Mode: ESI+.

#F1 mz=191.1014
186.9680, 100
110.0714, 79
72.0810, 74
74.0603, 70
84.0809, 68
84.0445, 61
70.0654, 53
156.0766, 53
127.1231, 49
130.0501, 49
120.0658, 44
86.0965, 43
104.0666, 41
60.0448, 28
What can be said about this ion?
Likely formula C7H14N2O4 ([M+H]+, ion C7H15N2O4+). Elutes at 0.4 min.
Candidates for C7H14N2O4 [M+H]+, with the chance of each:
- alanyl-threonine, CC(N)C(=O)NC(C(=O)O)C(C)O 34%
- other 66%
Peak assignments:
- 60.0448 = C2H6NO+
- 70.0654 = C4H8N+
- 72.0810 = C4H10N+
- 74.0603 = C3H8NO+
- 84.0445 = C4H6NO+
- 84.0809 = C5H10N+
- 86.0965 = C5H12N+
- 120.0658 = C4H10NO3+
- 130.0501 = C5H8NO3+

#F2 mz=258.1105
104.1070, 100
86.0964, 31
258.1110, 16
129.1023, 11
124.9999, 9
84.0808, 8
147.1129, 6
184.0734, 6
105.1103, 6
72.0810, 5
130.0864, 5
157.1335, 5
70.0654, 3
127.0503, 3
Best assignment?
By mass alone: 104.1070 C5H14NO+, 86.0964 C5H12N+, 84.0808 C5H10N+, 72.0810 C4H10N+. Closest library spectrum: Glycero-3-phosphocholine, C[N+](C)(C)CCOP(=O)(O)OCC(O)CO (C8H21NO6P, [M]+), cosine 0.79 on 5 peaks; too weak to name it. Elutes at 0.6 min.

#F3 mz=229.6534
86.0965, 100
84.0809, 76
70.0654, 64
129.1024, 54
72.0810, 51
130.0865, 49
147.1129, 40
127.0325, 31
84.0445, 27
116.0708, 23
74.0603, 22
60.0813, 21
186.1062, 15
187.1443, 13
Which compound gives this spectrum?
Unknown. Elutes at 0.6 min.

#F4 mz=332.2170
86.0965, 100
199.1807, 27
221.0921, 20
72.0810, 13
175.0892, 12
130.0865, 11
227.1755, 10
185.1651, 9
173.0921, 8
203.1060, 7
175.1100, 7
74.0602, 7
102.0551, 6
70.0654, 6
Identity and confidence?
Tentatively Leu-Ser-Ile, CCC(C)C(NC(=O)C(CO)NC(=O)C(N)CC(C)C)C(=O)O or a related isomer (C15H29N3O5, [M+H]+). Elutes at 1.1 min.
Peak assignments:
- 70.0654 = C4H8N+
- 72.0810 = C4H10N+
- 74.0602 = C3H8NO+
- 86.0965 = C5H12N+
- 102.0551 = C4H8NO2+
- 130.0865 = C6H12NO2+
- 173.0921 = C7H13N2O3+
- 185.1651 = C10H21N2O+
- 199.1807 = C11H23N2O+
- 203.1060 = C13H15O2+
- 227.1755 = C12H23N2O2+

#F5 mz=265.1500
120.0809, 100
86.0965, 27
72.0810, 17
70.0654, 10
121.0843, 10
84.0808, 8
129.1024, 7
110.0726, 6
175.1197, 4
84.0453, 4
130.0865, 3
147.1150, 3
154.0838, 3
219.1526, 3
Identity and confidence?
By mass alone: 120.0809 C8H10N+, 86.0965 C5H12N+, 84.0808 C5H10N+, 72.0810 C4H10N+, 70.0654 C4H8N+. Candidate ion formulas, none certain: C9H21N4O5+, score 0.10. Elutes at 1.6 min.

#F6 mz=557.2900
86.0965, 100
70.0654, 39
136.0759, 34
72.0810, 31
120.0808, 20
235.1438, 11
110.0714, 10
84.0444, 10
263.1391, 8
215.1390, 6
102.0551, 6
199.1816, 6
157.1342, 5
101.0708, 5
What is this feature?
By mass alone: 157.1342 C8H17N2O+, 120.0808 C8H10N+, 102.0551 C4H8NO2+, 101.0708 C4H9N2O+, 86.0965 C5H12N+, 84.0444 C4H6NO+, 72.0810 C4H10N+, 70.0654 C4H8N+. Elutes at 2.6 min.

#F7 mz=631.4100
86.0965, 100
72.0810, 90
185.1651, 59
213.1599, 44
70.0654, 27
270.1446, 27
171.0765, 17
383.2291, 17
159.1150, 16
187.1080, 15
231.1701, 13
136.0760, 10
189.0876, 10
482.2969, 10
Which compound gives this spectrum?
By mass alone: 86.0965 C5H12N+, 72.0810 C4H10N+, 70.0654 C4H8N+. Elutes at 2.7 min.

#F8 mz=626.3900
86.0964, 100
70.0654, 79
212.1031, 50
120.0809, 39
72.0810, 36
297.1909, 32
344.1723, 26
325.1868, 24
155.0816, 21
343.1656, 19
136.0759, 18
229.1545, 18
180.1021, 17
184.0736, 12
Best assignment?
Tentatively CCC(C)C(NC(=O)CNC(=O)C(CC(C)C)NC(=O)C1CCCN1)C(=O)NC(C(=O)NCC(=O)NCC(=O)O)C(C)CC or a related isomer (C29H51N7O8, [M+H]+). Elutes at 2.8 min.
Peak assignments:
- 70.0654 = C4H8N+
- 72.0810 = C4H10N+
- 86.0964 = C5H12N+
- 120.0809 = C8H10N+
- 136.0759 = C8H10NO+
- 155.0816 = C7H11N2O2+
- 180.1021 = C10H14NO2+
- 212.1031 = C9H14N3O3+
- 229.1545 = C11H21N2O3+

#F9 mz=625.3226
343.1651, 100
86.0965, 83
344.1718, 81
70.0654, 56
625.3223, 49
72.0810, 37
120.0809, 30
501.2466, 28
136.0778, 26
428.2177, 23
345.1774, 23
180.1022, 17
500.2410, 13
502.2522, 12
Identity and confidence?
By mass alone: 120.0809 C8H10N+, 86.0965 C5H12N+, 72.0810 C4H10N+, 70.0654 C4H8N+. Elutes at 2.9 min.

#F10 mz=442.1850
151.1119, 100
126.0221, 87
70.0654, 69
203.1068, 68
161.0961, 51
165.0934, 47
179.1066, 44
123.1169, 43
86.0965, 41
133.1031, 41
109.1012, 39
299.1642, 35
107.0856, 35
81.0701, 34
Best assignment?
By mass alone: 123.1169 C9H15+, 109.1012 C8H13+, 107.0856 C8H11+, 86.0965 C5H12N+, 81.0701 C6H9+, 70.0654 C4H8N+. Elutes at 3.2 min.

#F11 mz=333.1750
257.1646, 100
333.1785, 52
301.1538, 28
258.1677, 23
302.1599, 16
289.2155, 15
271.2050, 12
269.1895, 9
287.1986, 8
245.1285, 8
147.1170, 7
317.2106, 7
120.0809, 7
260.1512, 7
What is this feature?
By mass alone: 147.1170 C11H15+, 120.0809 C8H10N+. Elutes at 3.4 min.

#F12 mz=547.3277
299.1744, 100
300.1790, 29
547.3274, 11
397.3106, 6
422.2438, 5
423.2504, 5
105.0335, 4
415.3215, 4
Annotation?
Likely formula C32H42N4O4 ([M+H]+, ion C32H43N4O4+). Elutes at 3.7 min.
Peak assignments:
- 105.0335 = C7H5O+
- 299.1744 = C18H23N2O2+
- 422.2438 = C25H32N3O3+
- 423.2504 = C27H35O4+
- 547.3274 = C32H43N4O4+ (precursor)

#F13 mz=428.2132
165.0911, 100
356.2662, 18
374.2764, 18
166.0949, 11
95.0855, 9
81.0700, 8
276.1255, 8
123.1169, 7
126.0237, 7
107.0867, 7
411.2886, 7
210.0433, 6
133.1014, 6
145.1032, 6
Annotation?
By mass alone: 133.1014 C10H13+, 123.1169 C9H15+, 107.0867 C8H11+, 95.0855 C7H11+, 81.0700 C6H9+. Elutes at 3.8 min.

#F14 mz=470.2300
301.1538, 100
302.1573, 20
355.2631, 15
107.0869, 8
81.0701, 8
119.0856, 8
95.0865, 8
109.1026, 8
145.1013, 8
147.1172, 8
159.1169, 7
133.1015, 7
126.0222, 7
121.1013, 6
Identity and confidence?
By mass alone: 159.1169 C12H15+, 147.1172 C11H15+, 145.1013 C11H13+, 133.1015 C10H13+, 121.1013 C9H13+, 119.0856 C9H11+, 95.0865 C7H11+, 81.0701 C6H9+. Elutes at 3.8 min.

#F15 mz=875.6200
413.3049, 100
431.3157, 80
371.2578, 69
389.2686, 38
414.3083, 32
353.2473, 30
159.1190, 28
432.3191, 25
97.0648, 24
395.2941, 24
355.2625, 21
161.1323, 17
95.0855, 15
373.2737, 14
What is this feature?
By mass alone: 161.1323 C12H17+, 95.0855 C7H11+. Elutes at 4.1 min.

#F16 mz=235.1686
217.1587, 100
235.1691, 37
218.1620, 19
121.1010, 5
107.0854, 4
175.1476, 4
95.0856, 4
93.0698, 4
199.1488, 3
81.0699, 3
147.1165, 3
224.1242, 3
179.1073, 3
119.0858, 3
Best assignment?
Tentatively Valerenic acid, CC(=CC1CCC(C)C2CCC(C)=C12)C(=O)O or a related isomer (C15H22O2, [M+H]+). Elutes at 4.1 min.
Candidates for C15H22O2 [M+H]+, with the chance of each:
- Valerenic acid, CC(=CC1CCC(C)C2CCC(C)=C12)C(=O)O 43%
- other 57%
Peak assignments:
- 107.0854 = C8H11+
- 121.1010 = C9H13+
- 175.1476 = C13H19+
- 217.1587 = C15H21O+
- 235.1691 = C15H23O2+ (precursor)

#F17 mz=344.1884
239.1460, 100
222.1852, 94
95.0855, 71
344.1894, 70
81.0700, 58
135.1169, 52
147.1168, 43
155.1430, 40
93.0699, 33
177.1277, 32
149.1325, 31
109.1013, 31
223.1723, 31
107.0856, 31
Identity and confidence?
Likely formula C17H29NO4S ([M+H]+, ion C17H30NO4S+). Elutes at 4.2 min.
Peak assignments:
- 81.0700 = C6H9+
- 93.0699 = C7H9+
- 95.0855 = C7H11+
- 107.0856 = C8H11+
- 109.1013 = C8H13+
- 135.1169 = C10H15+
- 147.1168 = C11H15+
- 149.1325 = C11H17+
- 155.1430 = C10H19O+
- 177.1277 = C12H17O+
- 222.1852 = C14H24NO+
- 239.1460 = C14H23OS+
- 344.1894 = C17H30NO4S+ (precursor)

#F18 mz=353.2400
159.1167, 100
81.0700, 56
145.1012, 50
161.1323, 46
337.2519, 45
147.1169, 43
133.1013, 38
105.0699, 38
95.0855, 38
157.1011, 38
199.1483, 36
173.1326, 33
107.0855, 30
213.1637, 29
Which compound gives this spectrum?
By mass alone: 147.1169 C11H15+, 145.1012 C11H13+, 133.1013 C10H13+, 107.0855 C8H11+, 105.0699 C8H9+, 95.0855 C7H11+, 81.0700 C6H9+. Elutes at 4.2 min.

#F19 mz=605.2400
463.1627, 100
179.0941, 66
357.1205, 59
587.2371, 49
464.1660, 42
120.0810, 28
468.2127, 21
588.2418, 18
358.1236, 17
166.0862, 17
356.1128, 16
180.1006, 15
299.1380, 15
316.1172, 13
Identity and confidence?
By mass alone: 120.0810 C8H10N+. Elutes at 4.4 min.

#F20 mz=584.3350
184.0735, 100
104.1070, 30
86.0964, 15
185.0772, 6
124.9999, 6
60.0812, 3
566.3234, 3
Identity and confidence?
Tentatively the lipid LPC 22:6;O (C30H50NO8P, [M+H]+). Elutes at 4.5 min.
Peak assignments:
- 86.0964 = C5H12N+
- 104.1070 = C5H14NO+
- 124.9999 = C2H6O4P+
- 184.0735 = C5H15NO4P+

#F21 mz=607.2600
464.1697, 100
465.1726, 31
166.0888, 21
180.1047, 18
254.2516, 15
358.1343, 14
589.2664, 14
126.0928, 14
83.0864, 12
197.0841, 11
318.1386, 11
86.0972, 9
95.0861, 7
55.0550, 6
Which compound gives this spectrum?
By mass alone: 95.0861 C7H11+, 86.0972 C5H12N+, 83.0864 C6H11+, 55.0550 C4H7+. Elutes at 4.6 min.

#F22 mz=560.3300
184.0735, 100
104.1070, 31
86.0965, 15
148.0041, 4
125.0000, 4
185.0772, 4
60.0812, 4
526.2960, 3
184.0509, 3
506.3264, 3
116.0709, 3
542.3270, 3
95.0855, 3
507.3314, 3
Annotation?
By mass alone: 104.1070 C5H14NO+, 86.0965 C5H12N+. Elutes at 4.6 min.

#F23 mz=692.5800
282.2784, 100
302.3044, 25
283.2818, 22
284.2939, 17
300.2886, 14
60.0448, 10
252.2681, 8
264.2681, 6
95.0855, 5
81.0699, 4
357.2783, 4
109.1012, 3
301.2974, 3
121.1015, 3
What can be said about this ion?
Candidate ion formulas, none certain: C42H78NO6+, score 0.64. Under C42H78NO6+: peaks explained: 357.2783 C24H37O2+, 302.3044 C18H40NO2+, 300.2886 C18H38NO2+, 284.2939 C18H38NO+, 282.2784 C18H36NO+, 264.2681 C18H34N+, 252.2681 C17H34N+, 95.0855 C7H11+, 81.0699 C6H9+. Elutes at 5.0 min.

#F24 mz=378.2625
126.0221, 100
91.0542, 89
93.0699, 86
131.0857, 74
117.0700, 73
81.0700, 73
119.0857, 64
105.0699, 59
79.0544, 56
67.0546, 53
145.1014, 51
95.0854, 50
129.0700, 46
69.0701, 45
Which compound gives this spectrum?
The ion is C22H36NO4+. Elutes at 5.1 min.
Peak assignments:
- 67.0546 = C5H7+
- 69.0701 = C5H9+
- 79.0544 = C6H7+
- 81.0700 = C6H9+
- 91.0542 = C7H7+
- 93.0699 = C7H9+
- 95.0854 = C7H11+
- 105.0699 = C8H9+
- 117.0700 = C9H9+
- 119.0857 = C9H11+
- 129.0700 = C10H9+
- 131.0857 = C10H11+
- 145.1014 = C11H13+

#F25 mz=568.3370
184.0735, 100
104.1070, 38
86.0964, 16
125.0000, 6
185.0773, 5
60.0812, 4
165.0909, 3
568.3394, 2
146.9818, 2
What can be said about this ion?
Tentatively the lipid LPC 22:6 (C30H50NO7P, [M+H]+). Elutes at 5.3 min.
Peak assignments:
- 86.0964 = C5H12N+
- 104.1070 = C5H14NO+
- 125.0000 = C2H6O4P+
- 184.0735 = C5H15NO4P+
- 568.3394 = C30H51NO7P+ (precursor)

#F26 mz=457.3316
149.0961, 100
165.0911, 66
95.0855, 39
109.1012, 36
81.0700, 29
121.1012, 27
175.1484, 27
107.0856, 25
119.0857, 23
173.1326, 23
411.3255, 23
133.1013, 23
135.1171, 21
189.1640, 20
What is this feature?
Precursor loses CH2O2 to 411.3255. By mass alone: 173.1326 C13H17+, 135.1171 C10H15+, 133.1013 C10H13+, 121.1012 C9H13+, 119.0857 C9H11+, 109.1012 C8H13+, 107.0856 C8H11+, 95.0855 C7H11+, 81.0700 C6H9+. Elutes at 5.3 min.

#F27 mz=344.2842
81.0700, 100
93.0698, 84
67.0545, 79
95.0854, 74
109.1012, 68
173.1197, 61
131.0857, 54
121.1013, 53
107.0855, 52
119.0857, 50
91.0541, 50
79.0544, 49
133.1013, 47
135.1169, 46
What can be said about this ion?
By mass alone: 135.1169 C10H15+, 133.1013 C10H13+, 131.0857 C10H11+, 121.1013 C9H13+, 119.0857 C9H11+, 109.1012 C8H13+, 107.0855 C8H11+, 95.0854 C7H11+, 93.0698 C7H9+, 91.0541 C7H7+, 81.0700 C6H9+, 79.0544 C6H7+, 67.0545 C5H7+. Elutes at 5.4 min.

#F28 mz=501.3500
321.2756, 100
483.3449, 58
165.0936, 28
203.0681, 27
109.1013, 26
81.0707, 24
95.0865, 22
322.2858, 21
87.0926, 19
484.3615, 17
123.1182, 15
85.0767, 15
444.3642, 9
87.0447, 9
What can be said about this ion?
By mass alone: 109.1013 C8H13+, 95.0865 C7H11+, 87.0926 C4H11N2+, 87.0447 C4H7O2+, 85.0767 C4H9N2+, 81.0707 C6H9+. Elutes at 5.7 min.

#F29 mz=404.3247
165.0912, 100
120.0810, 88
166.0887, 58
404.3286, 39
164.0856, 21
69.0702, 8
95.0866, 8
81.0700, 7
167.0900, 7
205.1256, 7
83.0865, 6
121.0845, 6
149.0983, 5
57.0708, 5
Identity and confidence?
By mass alone: 120.0810 C8H10N+, 95.0866 C7H11+, 83.0865 C6H11+, 81.0700 C6H9+, 69.0702 C5H9+. Elutes at 5.8 min.

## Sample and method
Organism: Mus musculus
Instrument: Q Exactive
This injection: material: feces; time: age 11.5 weeks; medium: high-fat diet; method: RPLC positive mode Q Exactive; genotype: Ldlr knockout; health: obstructive sleep apnea model; treatment: intermittent hypoxia and hypercapnia
Project: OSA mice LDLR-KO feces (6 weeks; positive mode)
